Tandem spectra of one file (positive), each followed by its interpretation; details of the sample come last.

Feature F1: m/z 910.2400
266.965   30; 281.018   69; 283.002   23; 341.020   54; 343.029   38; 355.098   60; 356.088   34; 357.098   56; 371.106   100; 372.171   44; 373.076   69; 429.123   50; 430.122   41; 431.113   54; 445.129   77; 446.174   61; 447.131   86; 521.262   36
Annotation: Likely siloxane background ion. This scan alone may not settle the call. (p = 0.93). Eluted at 58.3 min.

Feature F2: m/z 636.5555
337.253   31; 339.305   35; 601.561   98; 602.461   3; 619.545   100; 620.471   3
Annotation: Ion formula C39H74NO5+; adduct and structure open. This scan alone may not settle the call. Much of the strong signal is not assigned to this ion. Eluted at 58.3 min.

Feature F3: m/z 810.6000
184.024   100 (C7H6NO5+); 625.558   4; 626.565   4; 669.724   3; 687.447   2; 749.597   3; 750.582   36 (C44H81NO6P+ (C2H4O2 lost)); 751.586   17; 752.662   7; 761.235   3; 792.699   2
Annotation: A weak lead: PC 38:4, C46H84NO8P, [M+H]+. (p = 0.65). Eluted at 58.3 min.

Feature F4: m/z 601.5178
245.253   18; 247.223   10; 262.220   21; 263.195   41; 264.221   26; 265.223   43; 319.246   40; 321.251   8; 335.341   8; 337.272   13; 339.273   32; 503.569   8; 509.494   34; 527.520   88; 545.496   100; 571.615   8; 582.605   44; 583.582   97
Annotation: Tentative composition C39H69O4+. Eluted at 58.3 min.

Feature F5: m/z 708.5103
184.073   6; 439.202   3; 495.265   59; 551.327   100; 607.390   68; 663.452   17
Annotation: Precursor loses C2H7N to 663.452. Ranked ion formulas (unconfirmed): C44H71NO4P+ (score 0.09, explains 96%). Eluted at 58.4 min.

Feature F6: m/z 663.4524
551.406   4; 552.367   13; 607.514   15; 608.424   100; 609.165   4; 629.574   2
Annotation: Ion formula C42H64O4P+; adduct and structure open. This scan alone may not settle the call. Eluted at 58.4 min.

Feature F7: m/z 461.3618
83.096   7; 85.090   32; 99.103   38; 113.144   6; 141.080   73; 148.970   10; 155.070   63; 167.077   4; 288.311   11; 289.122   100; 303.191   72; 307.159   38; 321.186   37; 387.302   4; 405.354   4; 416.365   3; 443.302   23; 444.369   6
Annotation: Tentative composition C29H49O4+. This scan alone may not settle the call. Much of the strong signal is not assigned to this ion. Eluted at 58.4 min.

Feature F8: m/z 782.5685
125.000   3; 146.982   38; 184.073   100 (C5H15NO4P+); 577.518   11 (C37H69O4+); 598.553   31; 599.558   66 (C37H75O5+ (C7H6NO3P lost)); 722.544   10; 723.555   26 (C42H78NO6P+•)
Annotation: A weak lead: PC 36:4, C44H80NO8P, [M+H]+. This scan alone may not settle the call. (p = 0.67). Eluted at 58.4 min.

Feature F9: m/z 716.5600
184.016   2; 339.240   23 (C19H33NO4+•); 350.213   2; 353.279   11; 364.222   37; 378.252   100; 379.212   3; 392.250   4; 404.285   2; 575.548   11; 698.557   25
Annotation: Ion C40H79NO7P+, likely [M+H]+ of C40H78NO7P; structure open. Class: Glycerophospholipids. This scan alone may not settle the call. (p = 0.93). Eluted at 58.6 min.

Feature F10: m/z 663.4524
439.203   14 (C26H32O4P+); 495.266   100 (C30H40O4P+ (C12H24 lost)); 551.328   66 (C34H48O4P+ (C8H16 lost)); 607.390   18 (C38H56O4P+ (C4H8 lost))
Annotation: [M+H]+ of C42H63O4P, probably Tris(2,4-di-tert-butylphenyl)phosphate, CC(C)(C)c1ccc(OP(=O)(Oc2ccc(C(C)(C)C)cc2C(C)(C)C)Oc2ccc(C(C)(C)C)cc2C(C)(C)C)c(C(C)(C)C)c1. Class: Organic phosphoric acids and derivatives. (p = 0.80). Eluted at 58.8 min.
Chance of each structure for C42H63O4P [M+H]+: Tris(2,4-di-tert-butylphenyl)phosphate, CC(C)(C)c1ccc(OP(=O)(Oc2ccc(C(C)(C)C)cc2C(C)(C)C)Oc2ccc(C(C)(C)C)cc2C(C)(C)C)c(C(C)(C)C)c1 (0.80); tris(3,5-ditert-butylphenyl) phosphate, CC(C)(C)c1cc(OP(=O)(Oc2cc(C(C)(C)C)cc(C(C)(C)C)c2)Oc2cc(C(C)(C)C)cc(C(C)(C)C)c2)cc(C(C)(C)C)c1 (0.04); something else (0.16)

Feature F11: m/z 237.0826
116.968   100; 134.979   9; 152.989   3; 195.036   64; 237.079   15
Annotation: Likely calcium adduct ion: CaC8H21O3S+. (p = 0.93). Eluted at 59.0 min.

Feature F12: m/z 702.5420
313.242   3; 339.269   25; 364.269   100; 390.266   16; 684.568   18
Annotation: Tentative composition C39H77NO7P+. Eluted at 59.0 min.

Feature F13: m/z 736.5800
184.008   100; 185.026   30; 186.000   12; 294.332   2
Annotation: Tentative composition C40H83NO8P+. This scan alone may not settle the call. Eluted at 59.1 min.

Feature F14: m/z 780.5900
266.239   5; 364.231   100; 364.845   6; 388.323   4; 389.306   14 (C25H41O3+); 390.270   59; 391.312   26; 392.282   39; 393.296   9; 394.317   4; 417.331   58; 418.387   2; 639.600   63; 721.560   8; 762.615   31
Annotation: Tentative composition C45H83NO7P+. This scan alone may not settle the call. (p = 0.73). Eluted at 59.1 min.

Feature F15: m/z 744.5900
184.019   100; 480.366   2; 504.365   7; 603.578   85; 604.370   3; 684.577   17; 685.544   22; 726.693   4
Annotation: Tentative composition C42H83NO7P+. This scan alone may not settle the call. Eluted at 59.2 min.

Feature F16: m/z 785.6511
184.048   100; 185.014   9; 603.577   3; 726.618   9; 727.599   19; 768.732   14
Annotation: Tentative composition C45H90N2O6P+. Eluted at 59.3 min.

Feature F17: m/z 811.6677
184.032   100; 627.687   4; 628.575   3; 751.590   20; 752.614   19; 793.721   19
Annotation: Tentative composition C47H92N2O6P+. Another ion of the same compound would help confirm this. Eluted at 59.4 min.

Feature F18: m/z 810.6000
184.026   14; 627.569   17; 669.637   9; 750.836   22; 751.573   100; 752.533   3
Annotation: Tentative composition C46H85NO8P+. Much of the strong signal is not assigned to this ion. Eluted at 59.4 min.

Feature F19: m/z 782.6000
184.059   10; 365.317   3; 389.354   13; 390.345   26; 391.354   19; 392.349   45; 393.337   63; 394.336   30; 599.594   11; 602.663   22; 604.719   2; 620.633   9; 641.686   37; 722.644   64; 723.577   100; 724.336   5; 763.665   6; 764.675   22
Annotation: Tentative composition C45H85NO7P+. This scan alone may not settle the call. Eluted at 59.5 min.

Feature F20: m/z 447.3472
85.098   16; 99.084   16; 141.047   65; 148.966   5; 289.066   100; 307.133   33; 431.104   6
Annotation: Tentative composition C28H47O4+. This scan alone may not settle the call. Much of the strong signal is not assigned to this ion. Eluted at 59.6 min.

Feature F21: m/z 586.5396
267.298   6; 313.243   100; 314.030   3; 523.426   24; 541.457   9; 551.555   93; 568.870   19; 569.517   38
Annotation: Tentative composition C35H72NO5+. This scan alone may not settle the call. Much of the strong signal is not assigned to this ion. Eluted at 59.6 min.

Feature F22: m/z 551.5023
123.066   8 (C4H11O4+); 125.093   3; 137.034   7; 151.073   5; 165.089   5; 221.177   10; 239.202   100 (C15H27O2+); 297.222   2; 495.303   20; 533.544   2
Annotation: Tentative composition C35H67O4+. (p = 0.50). Eluted at 59.6 min.

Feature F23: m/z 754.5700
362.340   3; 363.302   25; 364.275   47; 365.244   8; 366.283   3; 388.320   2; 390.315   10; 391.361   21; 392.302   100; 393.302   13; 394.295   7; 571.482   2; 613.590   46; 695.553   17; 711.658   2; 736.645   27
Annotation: Tentative composition C43H81NO7P+. This scan alone may not settle the call. Eluted at 59.6 min.

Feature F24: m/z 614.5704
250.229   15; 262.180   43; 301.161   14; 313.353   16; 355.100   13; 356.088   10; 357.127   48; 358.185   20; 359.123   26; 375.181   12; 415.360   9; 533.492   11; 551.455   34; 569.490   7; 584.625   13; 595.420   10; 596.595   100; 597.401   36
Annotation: Tentative composition C37H76NO5+. This scan alone may not settle the call. Much of the strong signal is not assigned to this ion. Eluted at 59.6 min.

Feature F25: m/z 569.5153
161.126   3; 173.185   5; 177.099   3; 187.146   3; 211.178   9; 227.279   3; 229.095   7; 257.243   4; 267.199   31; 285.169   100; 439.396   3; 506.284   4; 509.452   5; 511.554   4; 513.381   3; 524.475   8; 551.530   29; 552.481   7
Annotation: Tentative composition C35H69O5+. This scan alone may not settle the call. Eluted at 59.9 min.

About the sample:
Source: Mus musculus
Instrument: LTQ Orbitrap Velos
Study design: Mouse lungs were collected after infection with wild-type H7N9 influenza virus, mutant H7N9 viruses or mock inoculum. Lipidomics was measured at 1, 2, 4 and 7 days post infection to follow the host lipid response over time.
Run details: method: lipidomics LC-MS/MS positive mode, LTQ Orbitrap Velos; material: lung; time: 1 days
Dataset: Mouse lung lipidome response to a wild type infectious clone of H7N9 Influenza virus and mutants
Keywords: omics, lipidomics, H7N9
Accession: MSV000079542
